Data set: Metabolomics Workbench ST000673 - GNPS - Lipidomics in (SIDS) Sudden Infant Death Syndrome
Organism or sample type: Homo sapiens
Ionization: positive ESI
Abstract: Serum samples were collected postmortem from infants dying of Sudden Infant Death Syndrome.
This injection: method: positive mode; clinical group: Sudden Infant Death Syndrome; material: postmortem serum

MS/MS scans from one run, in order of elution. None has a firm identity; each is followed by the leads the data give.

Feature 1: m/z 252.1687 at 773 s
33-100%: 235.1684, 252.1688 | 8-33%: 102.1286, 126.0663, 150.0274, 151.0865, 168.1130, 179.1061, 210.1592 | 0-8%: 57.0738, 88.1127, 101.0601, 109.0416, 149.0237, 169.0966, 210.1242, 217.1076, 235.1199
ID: Neutral losses: C2H2O to 210.1592. Low-mass fragments fit 102.1286 C6H16N+, 101.0601 C5H9O2+, 88.1127 C5H14N+. Candidate ion formulas, none certain: C13H22N3O2+ (70% of fragment height). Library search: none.

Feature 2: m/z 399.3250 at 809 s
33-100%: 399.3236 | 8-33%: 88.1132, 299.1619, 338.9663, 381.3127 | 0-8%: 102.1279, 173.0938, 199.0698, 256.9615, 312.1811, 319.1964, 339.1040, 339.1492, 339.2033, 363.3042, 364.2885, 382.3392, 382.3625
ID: Best ion formula, uncertain: C27H43O2+.

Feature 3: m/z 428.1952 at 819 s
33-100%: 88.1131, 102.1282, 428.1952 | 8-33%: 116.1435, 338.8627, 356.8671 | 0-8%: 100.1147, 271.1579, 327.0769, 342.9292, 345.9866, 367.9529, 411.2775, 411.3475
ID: Low-mass fragments fit 116.1435 C7H18N+, 102.1282 C6H16N+. No confident formula. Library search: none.

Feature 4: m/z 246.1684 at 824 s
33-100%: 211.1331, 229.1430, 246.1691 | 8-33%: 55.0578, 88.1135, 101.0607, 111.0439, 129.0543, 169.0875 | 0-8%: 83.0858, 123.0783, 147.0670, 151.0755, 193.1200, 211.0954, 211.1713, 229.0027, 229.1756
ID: Neutral losses: NH3 to 229.1430. Candidate ion formulas, none certain: C12H24NO4+ (55% of fragment height). Assuming C12H24NO4+: fragments: 229.1430 C12H21O4+, 211.1331 C12H19O3+, 151.0755 C9H11O2+, 129.0543 C6H9O3+, 111.0439 C6H7O2+, 83.0858 C6H11+. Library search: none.

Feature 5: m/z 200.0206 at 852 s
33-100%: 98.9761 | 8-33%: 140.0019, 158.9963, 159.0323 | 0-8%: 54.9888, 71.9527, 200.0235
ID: Reads as calcium adduct ion (CaC6H10NO4+).

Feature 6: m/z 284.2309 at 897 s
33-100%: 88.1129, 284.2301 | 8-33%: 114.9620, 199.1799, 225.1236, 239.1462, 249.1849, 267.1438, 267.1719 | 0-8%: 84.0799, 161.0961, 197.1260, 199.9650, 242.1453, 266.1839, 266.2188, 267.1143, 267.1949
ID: Low-mass fragments fit 88.1129 C5H14N+, 84.0799 C5H10N+. Candidate ion formulas, none certain: C15H30N3O2+ (39% of fragment height). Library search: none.

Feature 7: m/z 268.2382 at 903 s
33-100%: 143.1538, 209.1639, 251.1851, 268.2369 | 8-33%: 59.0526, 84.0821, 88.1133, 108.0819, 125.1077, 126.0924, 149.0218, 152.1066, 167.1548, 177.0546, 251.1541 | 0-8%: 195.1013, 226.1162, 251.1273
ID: Low-mass fragments fit 167.1548 C10H19N2+, 143.1538 C8H19N2+, 125.1077 C7H13N2+. No confident formula. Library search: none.

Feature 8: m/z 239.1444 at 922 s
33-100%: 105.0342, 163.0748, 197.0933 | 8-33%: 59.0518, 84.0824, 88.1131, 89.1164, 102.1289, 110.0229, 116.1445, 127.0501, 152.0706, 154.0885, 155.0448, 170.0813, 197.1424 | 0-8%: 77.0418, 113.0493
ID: No confident formula. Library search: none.

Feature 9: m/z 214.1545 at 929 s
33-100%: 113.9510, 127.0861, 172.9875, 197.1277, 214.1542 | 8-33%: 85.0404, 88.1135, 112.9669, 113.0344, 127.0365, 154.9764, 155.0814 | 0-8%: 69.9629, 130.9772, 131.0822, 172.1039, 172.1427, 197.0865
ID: Ion C10H20N3O2+, likely [M+H]+ of C10H19N3O2; structure open.

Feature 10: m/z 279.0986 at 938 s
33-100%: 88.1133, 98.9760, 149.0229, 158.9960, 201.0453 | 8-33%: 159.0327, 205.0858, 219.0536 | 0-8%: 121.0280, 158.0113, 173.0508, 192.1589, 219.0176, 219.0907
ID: Reads as calcium adduct ion (CaC10H20N2O3Na+).

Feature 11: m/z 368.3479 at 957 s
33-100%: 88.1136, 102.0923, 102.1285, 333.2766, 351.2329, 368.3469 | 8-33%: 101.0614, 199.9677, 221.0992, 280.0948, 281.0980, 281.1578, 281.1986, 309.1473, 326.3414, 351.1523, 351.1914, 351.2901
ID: Low-mass fragments fit 102.1285 C6H16N+. No confident formula. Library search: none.

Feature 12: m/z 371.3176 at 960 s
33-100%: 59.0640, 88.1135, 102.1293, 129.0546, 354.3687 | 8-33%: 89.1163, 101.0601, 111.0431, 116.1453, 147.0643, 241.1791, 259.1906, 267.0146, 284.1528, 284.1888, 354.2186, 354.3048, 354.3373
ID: Best ion formula, uncertain: C22H43O4+.

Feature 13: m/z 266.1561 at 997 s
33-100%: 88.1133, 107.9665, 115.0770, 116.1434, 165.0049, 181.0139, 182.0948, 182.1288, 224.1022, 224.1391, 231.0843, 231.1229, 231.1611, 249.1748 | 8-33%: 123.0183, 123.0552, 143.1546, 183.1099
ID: Low-mass fragments fit 116.1434 C7H18N+. No confident formula. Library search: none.

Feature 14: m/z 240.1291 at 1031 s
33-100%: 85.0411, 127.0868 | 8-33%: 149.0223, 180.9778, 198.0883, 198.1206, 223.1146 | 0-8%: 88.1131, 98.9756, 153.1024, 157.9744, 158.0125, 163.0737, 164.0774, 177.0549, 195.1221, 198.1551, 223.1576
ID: No confident formula. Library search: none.

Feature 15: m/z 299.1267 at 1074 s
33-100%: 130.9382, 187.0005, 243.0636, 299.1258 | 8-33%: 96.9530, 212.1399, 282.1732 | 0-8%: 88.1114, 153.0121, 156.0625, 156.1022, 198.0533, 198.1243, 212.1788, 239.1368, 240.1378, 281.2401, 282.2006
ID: Neutral losses: C4H8 to 243.0636. Low-mass fragments fit 156.1022 C8H14NO2+, 88.1114 C5H14N+. No confident formula. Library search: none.

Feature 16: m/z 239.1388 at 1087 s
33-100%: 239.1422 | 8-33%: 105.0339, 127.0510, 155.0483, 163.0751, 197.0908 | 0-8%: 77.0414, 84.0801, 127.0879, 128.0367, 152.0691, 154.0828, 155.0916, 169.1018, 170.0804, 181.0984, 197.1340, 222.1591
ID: Low-mass fragments fit 84.0801 C5H10N+. Candidate ion formulas, none certain: C12H19N2O3+ (47% of fragment height). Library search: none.

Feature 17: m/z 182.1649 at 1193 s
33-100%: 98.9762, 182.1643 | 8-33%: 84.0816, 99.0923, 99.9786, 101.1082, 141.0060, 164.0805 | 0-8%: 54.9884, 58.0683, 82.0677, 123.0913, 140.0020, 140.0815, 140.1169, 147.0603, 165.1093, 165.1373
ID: Best ion formula, uncertain: C10H20N3+. This spectrum alone may not be enough to confirm it.

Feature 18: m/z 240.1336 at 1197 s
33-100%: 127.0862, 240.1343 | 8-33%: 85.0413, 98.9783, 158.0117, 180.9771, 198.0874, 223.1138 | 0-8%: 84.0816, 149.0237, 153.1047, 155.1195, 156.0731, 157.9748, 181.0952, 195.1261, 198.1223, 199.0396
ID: Neutral losses: C3H6 to 198.0874. Low-mass fragments fit 84.0816 C5H10N+. No confident formula. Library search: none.
